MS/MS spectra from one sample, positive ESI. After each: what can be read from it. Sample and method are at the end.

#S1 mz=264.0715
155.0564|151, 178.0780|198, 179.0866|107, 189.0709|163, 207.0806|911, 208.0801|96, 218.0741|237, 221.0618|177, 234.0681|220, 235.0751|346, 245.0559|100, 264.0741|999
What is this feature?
Tentative composition C17H11O3+. What was isolated is the M+1 isotope of that ion. Retention time: 338 s.

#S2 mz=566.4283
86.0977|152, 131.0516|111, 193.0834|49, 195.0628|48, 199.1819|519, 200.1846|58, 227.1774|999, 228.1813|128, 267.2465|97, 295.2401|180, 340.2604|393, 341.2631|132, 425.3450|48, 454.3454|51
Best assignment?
Tentatively Viscumamide, CCC(C)C1NC(=O)C(CC(C)C)NC(=O)C(C(C)CC)NC(=O)C(CC(C)C)NC(=O)C(CC(C)C)NC1=O or a related isomer (C30H55N5O5, [M+H]+). Class: Carboxylic acids and derivatives. Retention time: 399 s.
Structure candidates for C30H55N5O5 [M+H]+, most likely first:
- 19% CC(C)CC1NC(=O)C(CC(C)C)NC(=O)C(CC(C)C)NC(=O)C(CC(C)C)NC(=O)C(CC(C)C)NC1=O
- 13% Viscumamide, CCC(C)C1NC(=O)C(CC(C)C)NC(=O)C(C(C)CC)NC(=O)C(CC(C)C)NC(=O)C(CC(C)C)NC1=O
- 7% Clavatustide C, CCC(C)C1NC(=O)C(CC(C)C)NC(=O)C(CC(C)C)NC(=O)C(CC(C)C)NC(=O)C(C(C)CC)NC1=O
- 7% Cyclo-(L-Ile-Leu-Leu-Leu-Leu), CCC(C)C1NC(=O)C(CC(C)C)NC(=O)C(CC(C)C)NC(=O)C(CC(C)C)NC(=O)C(CC(C)C)NC1=O
- 54% none of these
Fragment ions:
- 86.0977 C5H12N+
- 193.0834 C6H13N2O5+
- 199.1819 C11H23N2O+
- 267.2465 C16H31N2O+
- 340.2604 C18H34N3O3+
- 454.3454 C28H44N3O2+

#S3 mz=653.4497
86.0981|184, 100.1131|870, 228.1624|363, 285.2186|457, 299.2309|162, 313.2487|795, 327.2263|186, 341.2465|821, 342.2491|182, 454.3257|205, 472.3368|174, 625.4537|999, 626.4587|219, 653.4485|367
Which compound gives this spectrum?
Tentatively Sporidesmolide II, CCC(C)C1N=C(O)C(C(C)C)OC(=O)C(CC(C)C)N(C)C(=O)C(C(C)C)N=C(O)C(C(C)C)OC(=O)C(CC(C)C)N=C1O or a related isomer (C34H60N4O8, [M+H]+). Class: Peptidomimetics. Retention time: 466 s.
Structure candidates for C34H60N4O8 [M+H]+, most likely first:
- 41% Sporidesmolide II, CCC(C)C1N=C(O)C(C(C)C)OC(=O)C(CC(C)C)N(C)C(=O)C(C(C)C)N=C(O)C(C(C)C)OC(=O)C(CC(C)C)N=C1O
- 10% CC(C)CC1NC(=O)C(C(C)C)NC(=O)C(C(C)C)OC(=O)C(CC(C)C)N(C)C(=O)C(C(C)C)NC(=O)C(CC(C)C)OC1=O
- 49% none of these
Fragment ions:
- 86.0981 C5H12N+
- 100.1131 C6H14N+
- 299.2309 C16H31N2O3+
- 313.2487 C17H33N2O3+
- 454.3257 C24H44N3O5+
- 472.3368 C24H46N3O6+
- 625.4537 C33H61N4O7+
- 653.4485 C34H61N4O8+ precursor

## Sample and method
Organism: Ceratotherium simum simum
MS platform: maXis
Preparation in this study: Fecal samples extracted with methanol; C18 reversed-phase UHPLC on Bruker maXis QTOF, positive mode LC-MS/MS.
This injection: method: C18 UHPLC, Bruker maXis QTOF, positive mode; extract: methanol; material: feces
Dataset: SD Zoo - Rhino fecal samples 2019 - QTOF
